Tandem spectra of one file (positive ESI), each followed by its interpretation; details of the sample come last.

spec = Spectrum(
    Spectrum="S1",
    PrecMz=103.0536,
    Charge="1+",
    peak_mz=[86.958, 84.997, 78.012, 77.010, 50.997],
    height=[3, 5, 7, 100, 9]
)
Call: Ion formula probably C8H7+. This ion alone may not settle the call. Much of the strong signal is not assigned to this ion. Observed at 32 s.

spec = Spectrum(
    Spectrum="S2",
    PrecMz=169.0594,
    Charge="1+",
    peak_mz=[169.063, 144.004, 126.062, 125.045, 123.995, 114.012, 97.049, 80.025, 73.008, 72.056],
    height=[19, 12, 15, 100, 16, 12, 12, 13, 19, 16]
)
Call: Ion formula probably C7H9N2O3+. Observed at 46 s.
Candidates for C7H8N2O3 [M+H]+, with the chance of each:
  0.08 2-methoxy-5-nitroaniline, COc1ccc([N+](=O)[O-])cc1N
  0.04 N-amino-N-(3,4-dihydroxyphenyl)formamide, NN(C=O)c1ccc(O)c(O)c1
  0.88 none of these

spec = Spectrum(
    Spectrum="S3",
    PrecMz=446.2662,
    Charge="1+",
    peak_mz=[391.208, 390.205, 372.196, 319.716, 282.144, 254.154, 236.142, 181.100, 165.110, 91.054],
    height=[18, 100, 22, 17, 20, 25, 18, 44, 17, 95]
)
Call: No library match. No confident formula. Losses from the precursor: C4H8 to 390.205. By mass alone: 91.054 C7H7+. Observed at 180 s.

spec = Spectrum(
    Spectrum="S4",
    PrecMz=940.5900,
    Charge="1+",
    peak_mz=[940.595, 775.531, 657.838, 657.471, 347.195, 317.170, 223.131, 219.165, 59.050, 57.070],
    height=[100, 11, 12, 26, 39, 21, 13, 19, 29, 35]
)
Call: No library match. No confident formula. By mass alone: 59.050 C3H7O+, 57.070 C4H9+. Observed at 189 s.

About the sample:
Organism: Antarctic bacteria
Acquired on: Agilent QTOF
This injection: medium: R2YE; treatment: untreated control
Study: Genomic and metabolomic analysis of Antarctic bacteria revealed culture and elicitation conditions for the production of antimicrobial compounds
